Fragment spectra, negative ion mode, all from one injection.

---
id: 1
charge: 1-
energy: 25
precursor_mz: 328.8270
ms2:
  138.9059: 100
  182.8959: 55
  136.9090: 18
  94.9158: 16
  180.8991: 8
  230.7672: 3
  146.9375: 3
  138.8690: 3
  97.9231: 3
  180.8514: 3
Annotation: Likely inorganic or metal-containing ion. tR 0.1 min.

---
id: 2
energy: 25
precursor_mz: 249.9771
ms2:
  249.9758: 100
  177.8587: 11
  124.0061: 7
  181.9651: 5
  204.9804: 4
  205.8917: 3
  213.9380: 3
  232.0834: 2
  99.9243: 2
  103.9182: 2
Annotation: Likely inorganic or metal-containing ion. tR 0.8 min.

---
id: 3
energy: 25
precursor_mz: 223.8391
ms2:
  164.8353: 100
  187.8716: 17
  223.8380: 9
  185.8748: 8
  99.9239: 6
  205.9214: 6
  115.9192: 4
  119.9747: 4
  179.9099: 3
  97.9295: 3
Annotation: Likely inorganic or metal-containing ion. tR 0.8 min.

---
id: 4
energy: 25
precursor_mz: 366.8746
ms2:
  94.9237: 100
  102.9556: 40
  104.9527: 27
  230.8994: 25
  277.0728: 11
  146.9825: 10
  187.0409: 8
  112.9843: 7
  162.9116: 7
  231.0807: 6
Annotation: Likely inorganic or metal-containing ion. tR 0.8 min.

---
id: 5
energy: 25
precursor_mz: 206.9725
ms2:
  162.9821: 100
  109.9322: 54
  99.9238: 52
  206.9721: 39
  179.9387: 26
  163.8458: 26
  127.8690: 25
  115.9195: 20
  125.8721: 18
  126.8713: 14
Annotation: Likely inorganic or metal-containing ion. The spectrum may be mixed. tR 1.4 min.

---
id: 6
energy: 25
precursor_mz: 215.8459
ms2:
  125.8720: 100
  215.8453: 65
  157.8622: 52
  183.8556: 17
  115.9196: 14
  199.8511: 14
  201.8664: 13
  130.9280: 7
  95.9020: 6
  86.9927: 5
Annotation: Likely inorganic or metal-containing ion. The spectrum may be mixed. tR 1.5 min.

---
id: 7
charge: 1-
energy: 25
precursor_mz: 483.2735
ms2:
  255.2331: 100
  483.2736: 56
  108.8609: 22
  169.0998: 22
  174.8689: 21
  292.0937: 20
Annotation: Probably LPG 16:0, C22H45O9P, as [M-H]-. A better scan would help confirm this. tR 1.5 min.
Peak formulas, by exact mass: 169.0998 C6H18O3P-; 255.2331 C16H31O2-; 483.2736 precursor

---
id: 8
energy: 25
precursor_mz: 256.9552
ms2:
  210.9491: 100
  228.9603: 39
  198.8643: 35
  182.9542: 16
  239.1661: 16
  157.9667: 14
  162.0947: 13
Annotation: Likely inorganic or metal-containing ion. The spectrum may be mixed. tR 1.8 min.

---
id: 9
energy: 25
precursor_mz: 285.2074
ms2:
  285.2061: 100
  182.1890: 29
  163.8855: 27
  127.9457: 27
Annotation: Best ion formula, uncertain: C16H29O4-. tR 2.1 min.

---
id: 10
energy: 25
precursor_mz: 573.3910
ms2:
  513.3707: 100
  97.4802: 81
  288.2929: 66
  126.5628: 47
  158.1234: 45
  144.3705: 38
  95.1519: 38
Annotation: Best ion formula, uncertain: C33H53N2O6-. Much of the strong signal is not assigned to this ion. tR 2.6 min.

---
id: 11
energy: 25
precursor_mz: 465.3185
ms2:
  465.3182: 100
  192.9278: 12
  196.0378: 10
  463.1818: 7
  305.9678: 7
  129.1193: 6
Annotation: Ion formula C23H47NO6P-; adduct and structure open. What was isolated is the M+1 isotope of that ion. tR 3.0 min.

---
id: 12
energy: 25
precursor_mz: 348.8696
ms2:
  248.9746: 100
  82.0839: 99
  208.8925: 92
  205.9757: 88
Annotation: Likely inorganic or metal-containing ion. tR 3.8 min.

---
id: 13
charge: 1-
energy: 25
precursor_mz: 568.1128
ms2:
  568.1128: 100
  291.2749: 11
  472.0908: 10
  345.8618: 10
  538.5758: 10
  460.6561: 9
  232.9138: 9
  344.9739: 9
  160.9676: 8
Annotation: Likely inorganic or metal-containing ion. tR 5.3 min.

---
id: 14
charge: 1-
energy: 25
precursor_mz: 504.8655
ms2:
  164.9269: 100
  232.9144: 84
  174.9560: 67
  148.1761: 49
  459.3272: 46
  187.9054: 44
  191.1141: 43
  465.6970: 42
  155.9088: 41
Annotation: Likely inorganic or metal-containing ion. tR 6.2 min.

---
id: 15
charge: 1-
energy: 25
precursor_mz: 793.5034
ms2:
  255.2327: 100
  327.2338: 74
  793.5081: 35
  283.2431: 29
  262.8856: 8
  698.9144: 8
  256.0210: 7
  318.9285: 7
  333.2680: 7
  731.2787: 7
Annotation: Best ion formula, uncertain: C44H74O10P-. tR 6.6 min.
Peak formulas, by exact mass: 255.2327 C16H31O2-; 283.2431 C21H31-; 327.2338 C22H31O2-; 793.5081 precursor

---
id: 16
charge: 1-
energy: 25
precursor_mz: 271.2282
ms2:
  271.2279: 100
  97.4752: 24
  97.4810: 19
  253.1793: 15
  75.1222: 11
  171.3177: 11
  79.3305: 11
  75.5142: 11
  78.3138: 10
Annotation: Best ion formula, uncertain: C16H31O3-. A better scan would help confirm this. tR 6.8 min.

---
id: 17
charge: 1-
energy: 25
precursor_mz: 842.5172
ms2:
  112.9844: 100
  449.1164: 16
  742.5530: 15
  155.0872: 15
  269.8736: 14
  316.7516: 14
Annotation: Best ion formula, uncertain: C42H78NNaO12P-. Another ion of the same compound would help confirm this. tR 7.4 min.

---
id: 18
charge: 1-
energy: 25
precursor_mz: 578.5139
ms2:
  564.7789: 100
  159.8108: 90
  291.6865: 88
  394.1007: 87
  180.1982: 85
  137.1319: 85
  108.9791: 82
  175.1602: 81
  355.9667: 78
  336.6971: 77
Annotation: Likely inorganic or metal-containing ion. tR 8.3 min.

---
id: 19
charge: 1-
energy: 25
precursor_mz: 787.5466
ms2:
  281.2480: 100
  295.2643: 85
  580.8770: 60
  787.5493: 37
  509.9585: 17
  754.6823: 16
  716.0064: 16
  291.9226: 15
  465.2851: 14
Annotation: Best ion formula, uncertain: C43H80O10P-. tR 8.3 min.
Peak formulas, by exact mass: 281.2480 C18H33O2-; 295.2643 C19H35O2-; 465.2851 C26H41O7-; 787.5493 precursor

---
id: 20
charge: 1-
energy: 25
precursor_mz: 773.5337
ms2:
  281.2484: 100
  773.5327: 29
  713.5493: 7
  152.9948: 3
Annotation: C42H78O10P-; most likely C42H79O10P as [M-H]-. No structure assigned. Class: Glycerophospholipids. tR 8.5 min.
Peak formulas, by exact mass: 281.2484 C18H33O2-; 773.5327 precursor

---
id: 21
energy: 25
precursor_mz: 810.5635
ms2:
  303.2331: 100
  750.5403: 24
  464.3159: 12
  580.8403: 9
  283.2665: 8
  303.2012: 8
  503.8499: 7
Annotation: A weak lead: PC O-36:5, C44H80NO7P, [M+HCOO]-. tR 8.9 min.
Peak formulas, by exact mass: 303.2331 C20H31O2-; 464.3159 C23H47NO6P-

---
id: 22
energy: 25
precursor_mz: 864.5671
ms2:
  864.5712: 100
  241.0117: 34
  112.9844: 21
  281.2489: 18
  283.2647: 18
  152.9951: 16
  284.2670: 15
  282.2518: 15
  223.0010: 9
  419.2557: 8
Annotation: [M-H]- of PI 36:1, C45H85O13P. What was isolated is the M+1 isotope of that ion. tR 9.1 min.

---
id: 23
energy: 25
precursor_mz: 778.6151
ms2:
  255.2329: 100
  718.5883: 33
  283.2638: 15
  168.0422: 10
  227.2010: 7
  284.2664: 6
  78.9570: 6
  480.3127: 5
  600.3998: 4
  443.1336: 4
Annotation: Probably SM 36:0;O2, C41H85N2O6P, as [M+HCOO]-. What was isolated is the M+1 isotope of that ion. The spectrum may be mixed. tR 9.8 min.

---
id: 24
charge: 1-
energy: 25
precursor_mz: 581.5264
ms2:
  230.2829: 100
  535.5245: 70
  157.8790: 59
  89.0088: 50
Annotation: Best ion formula, uncertain: C35H69N2O4-. Much of the strong signal is not assigned to this ion. tR 10.0 min.

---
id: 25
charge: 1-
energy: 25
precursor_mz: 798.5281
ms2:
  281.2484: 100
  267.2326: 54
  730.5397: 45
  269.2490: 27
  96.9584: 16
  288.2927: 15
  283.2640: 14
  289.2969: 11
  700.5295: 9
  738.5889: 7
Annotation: A weak lead: PE 35:1, C40H78NO8P, [M-H+HCOONa]-. Another ion of the same compound would help confirm this. tR 10.4 min.
Peak formulas, by exact mass: 267.2326 C17H31O2-; 269.2490 C17H33O2-; 281.2484 C18H33O2-; 283.2640 C18H35O2-; 700.5295 C39H75NO7P-; 730.5397 C40H77NO8P-

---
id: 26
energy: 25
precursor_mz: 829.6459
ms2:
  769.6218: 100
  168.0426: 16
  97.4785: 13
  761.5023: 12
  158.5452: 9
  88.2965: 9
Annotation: Probably SM 40:2;O2, C45H89N2O6P, as [M+HCOO]-. A better scan would help confirm this. tR 10.6 min.
Peak formulas, by exact mass: 168.0426 C4H11NO4P-; 769.6218 C44H86N2O6P-

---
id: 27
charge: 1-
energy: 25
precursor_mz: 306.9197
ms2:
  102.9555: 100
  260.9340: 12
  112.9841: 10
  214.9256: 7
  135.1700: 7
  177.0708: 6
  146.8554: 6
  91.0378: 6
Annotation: Likely inorganic or metal-containing ion. tR 11.1 min.

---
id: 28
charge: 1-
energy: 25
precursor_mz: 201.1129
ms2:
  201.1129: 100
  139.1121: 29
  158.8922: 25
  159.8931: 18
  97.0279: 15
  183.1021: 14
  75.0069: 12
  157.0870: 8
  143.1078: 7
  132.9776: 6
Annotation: Best ion formula, uncertain: C10H17O4-. The call may need more than this one scan. tR 11.2 min.

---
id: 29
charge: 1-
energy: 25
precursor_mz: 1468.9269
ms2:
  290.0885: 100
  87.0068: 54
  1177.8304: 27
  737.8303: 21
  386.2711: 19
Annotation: Best ion formula, uncertain: C73H134N3O26-. A better scan would help confirm this. tR 11.3 min.
Peak formulas, by exact mass: 290.0885 C11H16NO8-; 1177.8304 C62H117N2O18-

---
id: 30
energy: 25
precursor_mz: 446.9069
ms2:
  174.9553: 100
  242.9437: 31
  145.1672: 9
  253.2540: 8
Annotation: Likely inorganic or metal-containing ion. tR 11.3 min.

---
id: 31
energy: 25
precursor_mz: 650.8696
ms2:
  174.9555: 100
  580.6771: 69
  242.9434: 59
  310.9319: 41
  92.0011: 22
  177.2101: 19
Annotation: Likely inorganic or metal-containing ion. A better scan would help confirm this. tR 12.5 min.

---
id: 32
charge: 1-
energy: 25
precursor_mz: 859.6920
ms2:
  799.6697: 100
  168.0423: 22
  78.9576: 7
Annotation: C48H96N2O8P-; most likely C47H95N2O6P as [M+HCOO]-. No structure assigned. tR 12.9 min.
Peak formulas, by exact mass: 168.0423 C4H11NO4P-; 799.6697 C46H92N2O6P-

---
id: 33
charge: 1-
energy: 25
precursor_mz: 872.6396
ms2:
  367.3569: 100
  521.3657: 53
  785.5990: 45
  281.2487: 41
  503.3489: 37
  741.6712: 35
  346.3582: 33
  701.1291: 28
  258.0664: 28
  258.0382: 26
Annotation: Ion formula C48H91NO10P-; adduct and structure open. tR 13.2 min.

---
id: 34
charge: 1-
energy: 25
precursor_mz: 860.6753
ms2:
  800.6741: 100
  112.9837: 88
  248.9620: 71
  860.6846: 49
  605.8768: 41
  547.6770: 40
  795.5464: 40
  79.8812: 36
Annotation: Best ion formula, uncertain: C48H95NO9P-. Much of the strong signal is not assigned to this ion. tR 13.5 min.

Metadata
Organism: Homo sapiens
MS platform: Thermo Q Exactive Orbitrap
Sample: a blank or control run
Study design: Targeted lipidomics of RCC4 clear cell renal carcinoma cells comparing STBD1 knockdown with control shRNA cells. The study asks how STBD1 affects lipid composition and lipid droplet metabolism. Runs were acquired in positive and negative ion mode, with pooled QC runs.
Sample metadata: material: renal cancer cells; extract: methanol-chloroform lipid extraction; genotype: control shRNA (shNC); medium: DMEM with 10% fetal bovine serum; strain: RCC4; method: negative ion mode
Study: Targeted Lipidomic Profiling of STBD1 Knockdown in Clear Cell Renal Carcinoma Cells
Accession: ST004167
